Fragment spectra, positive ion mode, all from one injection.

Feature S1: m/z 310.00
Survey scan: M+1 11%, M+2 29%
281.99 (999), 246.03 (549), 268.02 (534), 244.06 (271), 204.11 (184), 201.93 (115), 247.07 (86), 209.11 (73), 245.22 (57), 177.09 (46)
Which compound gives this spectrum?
Reads as inorganic or metal-containing ion. A better scan would help confirm this. Confidence 0.78. Retention time: 55.2 min. Energy setting: 35.

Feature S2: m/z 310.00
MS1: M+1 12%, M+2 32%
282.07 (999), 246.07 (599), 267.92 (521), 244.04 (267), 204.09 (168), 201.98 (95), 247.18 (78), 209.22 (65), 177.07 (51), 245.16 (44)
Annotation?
Reads as inorganic or metal-containing ion. A better scan would help confirm this. Confidence 0.78. Retention time: 55.1 min. Energy setting: 35.

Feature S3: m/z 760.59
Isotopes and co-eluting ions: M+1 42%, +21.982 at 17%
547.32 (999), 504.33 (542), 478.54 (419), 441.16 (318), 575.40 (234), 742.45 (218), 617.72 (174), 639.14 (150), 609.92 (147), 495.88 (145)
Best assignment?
Best ion formula, uncertain: C42H83NO8P+. A better scan would help confirm this. Retention time: 52.4 min. Energy setting: 35.

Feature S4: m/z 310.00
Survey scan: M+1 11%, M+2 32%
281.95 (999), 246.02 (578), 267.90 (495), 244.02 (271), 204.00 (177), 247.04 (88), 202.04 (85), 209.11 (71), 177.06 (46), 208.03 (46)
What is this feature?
Reads as inorganic or metal-containing ion. A better scan would help confirm this. Confidence 0.78. Retention time: 55.3 min. Energy setting: 35.

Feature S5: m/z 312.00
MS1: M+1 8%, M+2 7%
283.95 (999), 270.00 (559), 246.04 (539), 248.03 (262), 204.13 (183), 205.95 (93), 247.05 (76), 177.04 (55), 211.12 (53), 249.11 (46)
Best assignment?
Reads as inorganic or metal-containing ion. A better scan would help confirm this. Confidence 0.78. Retention time: 55.2 min. Energy setting: 35.

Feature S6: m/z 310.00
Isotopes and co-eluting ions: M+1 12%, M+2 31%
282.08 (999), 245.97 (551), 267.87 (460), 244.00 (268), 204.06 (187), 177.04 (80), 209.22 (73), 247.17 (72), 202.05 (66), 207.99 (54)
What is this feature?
Reads as inorganic or metal-containing ion. A better scan would help confirm this. Confidence 0.78. Retention time: 55.4 min. Energy setting: 35.

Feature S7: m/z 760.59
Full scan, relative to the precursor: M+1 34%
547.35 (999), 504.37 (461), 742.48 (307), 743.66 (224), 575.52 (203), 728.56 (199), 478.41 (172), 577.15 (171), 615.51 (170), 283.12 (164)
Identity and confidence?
Best ion formula, uncertain: C42H83NO8P+. A better scan would help confirm this. Retention time: 52.3 min. Energy setting: 35.

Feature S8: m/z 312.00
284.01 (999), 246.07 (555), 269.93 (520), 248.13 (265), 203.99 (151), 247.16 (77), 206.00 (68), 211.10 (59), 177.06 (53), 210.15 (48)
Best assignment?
Reads as inorganic or metal-containing ion. A better scan would help confirm this. Confidence 0.78. Retention time: 55.1 min. Energy setting: 35.

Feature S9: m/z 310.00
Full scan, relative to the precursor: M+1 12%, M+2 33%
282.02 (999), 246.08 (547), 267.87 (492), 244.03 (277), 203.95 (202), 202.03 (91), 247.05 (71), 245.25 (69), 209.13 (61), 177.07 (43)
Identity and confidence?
Reads as inorganic or metal-containing ion. A better scan would help confirm this. Confidence 0.78. Retention time: 55.3 min. Energy setting: 35.

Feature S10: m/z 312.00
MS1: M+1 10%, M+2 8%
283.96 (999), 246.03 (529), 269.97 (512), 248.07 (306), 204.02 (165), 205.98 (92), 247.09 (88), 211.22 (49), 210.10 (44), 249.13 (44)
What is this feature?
Reads as inorganic or metal-containing ion. A better scan would help confirm this. Confidence 0.78. Retention time: 55.3 min. Energy setting: 35.

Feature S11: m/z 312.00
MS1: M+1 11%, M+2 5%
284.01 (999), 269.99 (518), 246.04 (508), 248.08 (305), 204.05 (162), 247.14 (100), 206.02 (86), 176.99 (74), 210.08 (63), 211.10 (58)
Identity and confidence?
Reads as inorganic or metal-containing ion. A better scan would help confirm this. Confidence 0.78. Retention time: 55.4 min. Energy setting: 35.

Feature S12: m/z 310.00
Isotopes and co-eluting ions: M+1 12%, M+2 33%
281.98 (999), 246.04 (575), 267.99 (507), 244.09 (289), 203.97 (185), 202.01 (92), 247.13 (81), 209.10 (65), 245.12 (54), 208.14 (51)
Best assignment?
Reads as inorganic or metal-containing ion. A better scan would help confirm this. Confidence 0.78. Retention time: 55.3 min. Energy setting: 35.

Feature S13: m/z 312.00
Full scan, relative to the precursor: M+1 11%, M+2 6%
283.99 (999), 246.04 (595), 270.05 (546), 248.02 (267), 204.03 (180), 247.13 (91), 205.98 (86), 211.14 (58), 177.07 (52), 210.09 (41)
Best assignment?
Reads as inorganic or metal-containing ion. A better scan would help confirm this. Confidence 0.78. Retention time: 55.3 min. Energy setting: 35.

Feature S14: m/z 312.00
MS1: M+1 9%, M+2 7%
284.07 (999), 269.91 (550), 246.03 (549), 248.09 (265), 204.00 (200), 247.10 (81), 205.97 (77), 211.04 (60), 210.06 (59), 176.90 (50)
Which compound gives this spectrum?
Reads as inorganic or metal-containing ion. A better scan would help confirm this. Confidence 0.78. Retention time: 55.2 min. Energy setting: 35.

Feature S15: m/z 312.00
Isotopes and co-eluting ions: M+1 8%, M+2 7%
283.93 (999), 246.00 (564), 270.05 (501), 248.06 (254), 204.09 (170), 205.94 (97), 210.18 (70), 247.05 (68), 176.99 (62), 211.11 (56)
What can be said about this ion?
Reads as inorganic or metal-containing ion. A better scan would help confirm this. Confidence 0.78. Retention time: 55.3 min. Energy setting: 35.

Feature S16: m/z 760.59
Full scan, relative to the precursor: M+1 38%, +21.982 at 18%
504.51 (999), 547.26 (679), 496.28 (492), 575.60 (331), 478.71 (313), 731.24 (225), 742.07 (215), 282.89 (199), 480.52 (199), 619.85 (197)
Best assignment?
Likely the lipid PC 34:1 (C42H83NO8P, [M]+). Retention time: 52.3 min. Energy setting: 35.

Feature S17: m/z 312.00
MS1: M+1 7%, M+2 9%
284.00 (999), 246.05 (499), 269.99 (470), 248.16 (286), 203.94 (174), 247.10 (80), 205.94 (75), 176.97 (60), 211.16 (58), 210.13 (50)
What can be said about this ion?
Reads as inorganic or metal-containing ion. A better scan would help confirm this. Confidence 0.78. Retention time: 55.2 min. Energy setting: 35.

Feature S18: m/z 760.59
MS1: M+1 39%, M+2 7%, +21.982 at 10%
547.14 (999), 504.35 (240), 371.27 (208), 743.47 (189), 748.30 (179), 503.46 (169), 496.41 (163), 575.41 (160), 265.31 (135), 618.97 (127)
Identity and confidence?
Best ion formula, uncertain: C42H83NO8P+. A better scan would help confirm this. Retention time: 52.3 min. Energy setting: 35.

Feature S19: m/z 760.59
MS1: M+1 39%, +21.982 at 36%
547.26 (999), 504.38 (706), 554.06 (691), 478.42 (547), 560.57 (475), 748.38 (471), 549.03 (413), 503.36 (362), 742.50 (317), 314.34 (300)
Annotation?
Best ion formula, uncertain: C42H83NO8P+. Retention time: 53.8 min. Energy setting: 35.

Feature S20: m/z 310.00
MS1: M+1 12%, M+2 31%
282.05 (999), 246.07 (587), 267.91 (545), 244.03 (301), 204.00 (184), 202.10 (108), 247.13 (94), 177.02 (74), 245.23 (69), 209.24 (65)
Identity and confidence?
Reads as inorganic or metal-containing ion. A better scan would help confirm this. Confidence 0.78. Retention time: 55.3 min. Energy setting: 35.

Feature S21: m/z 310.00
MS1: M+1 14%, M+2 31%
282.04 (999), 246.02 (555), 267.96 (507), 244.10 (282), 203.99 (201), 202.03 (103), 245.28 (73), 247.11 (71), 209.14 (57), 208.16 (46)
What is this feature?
Reads as inorganic or metal-containing ion. A better scan would help confirm this. Confidence 0.78. Retention time: 55.2 min. Energy setting: 35.

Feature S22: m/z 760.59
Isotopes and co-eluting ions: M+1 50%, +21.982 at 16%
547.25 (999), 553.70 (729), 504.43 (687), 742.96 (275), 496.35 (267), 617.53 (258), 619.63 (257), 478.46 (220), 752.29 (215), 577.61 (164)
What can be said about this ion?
Best ion formula, uncertain: C42H83NO8P+. A better scan would help confirm this. Retention time: 52.4 min. Energy setting: 35.

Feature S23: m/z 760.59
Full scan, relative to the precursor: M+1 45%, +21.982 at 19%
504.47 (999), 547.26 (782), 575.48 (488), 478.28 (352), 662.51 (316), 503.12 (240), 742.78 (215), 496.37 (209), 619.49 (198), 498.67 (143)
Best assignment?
Tentatively the lipid PC 34:1 (C42H83NO8P, [M]+). Retention time: 52.4 min. Energy setting: 35.

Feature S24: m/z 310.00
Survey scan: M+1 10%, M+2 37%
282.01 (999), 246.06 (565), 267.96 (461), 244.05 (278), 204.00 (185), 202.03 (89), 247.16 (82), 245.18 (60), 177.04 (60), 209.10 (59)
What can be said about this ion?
Reads as inorganic or metal-containing ion. A better scan would help confirm this. Confidence 0.78. Retention time: 55.1 min. Energy setting: 35.

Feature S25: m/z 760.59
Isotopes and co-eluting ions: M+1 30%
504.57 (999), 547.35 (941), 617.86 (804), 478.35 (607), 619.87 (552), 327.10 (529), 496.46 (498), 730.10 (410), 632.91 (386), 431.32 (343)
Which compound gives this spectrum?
Best ion formula, uncertain: C42H83NO8P+. Retention time: 54.6 min. Energy setting: 35.

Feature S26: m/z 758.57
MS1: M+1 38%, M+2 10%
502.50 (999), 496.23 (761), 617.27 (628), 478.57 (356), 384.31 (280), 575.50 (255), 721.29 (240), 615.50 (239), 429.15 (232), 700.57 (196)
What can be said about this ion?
Best ion formula, uncertain: C42H81NO8P+. Retention time: 52.3 min. Energy setting: 35.

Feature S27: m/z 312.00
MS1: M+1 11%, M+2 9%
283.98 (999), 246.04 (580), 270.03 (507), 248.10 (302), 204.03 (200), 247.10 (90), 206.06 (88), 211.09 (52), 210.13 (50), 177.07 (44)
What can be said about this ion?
Reads as inorganic or metal-containing ion. A better scan would help confirm this. Confidence 0.78. Retention time: 55.2 min. Energy setting: 35.

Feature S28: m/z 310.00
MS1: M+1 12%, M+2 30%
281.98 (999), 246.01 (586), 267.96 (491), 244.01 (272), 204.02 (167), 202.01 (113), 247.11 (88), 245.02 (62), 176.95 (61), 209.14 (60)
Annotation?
Reads as inorganic or metal-containing ion. A better scan would help confirm this. Confidence 0.78. Retention time: 55.1 min. Energy setting: 35.

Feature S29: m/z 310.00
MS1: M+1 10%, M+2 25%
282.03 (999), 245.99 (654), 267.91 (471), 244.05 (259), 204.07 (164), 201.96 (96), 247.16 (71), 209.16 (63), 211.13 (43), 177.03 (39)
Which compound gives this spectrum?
Reads as inorganic or metal-containing ion. A better scan would help confirm this. Confidence 0.78. Retention time: 55.1 min. Energy setting: 35.

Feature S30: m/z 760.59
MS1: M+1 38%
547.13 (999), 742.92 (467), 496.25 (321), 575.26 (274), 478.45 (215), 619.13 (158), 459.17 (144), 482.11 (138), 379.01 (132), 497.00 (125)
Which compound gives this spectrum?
Best ion formula, uncertain: C42H83NO8P+. A better scan would help confirm this. Retention time: 52.2 min. Energy setting: 35.

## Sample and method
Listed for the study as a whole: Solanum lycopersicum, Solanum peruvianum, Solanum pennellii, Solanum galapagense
Instrument: LTQ-FT (Thermo Fisher Scientific)
This injection: tissue: fruit; organism: Solanum lycopersicum; cultivar: Micro-Tom
Data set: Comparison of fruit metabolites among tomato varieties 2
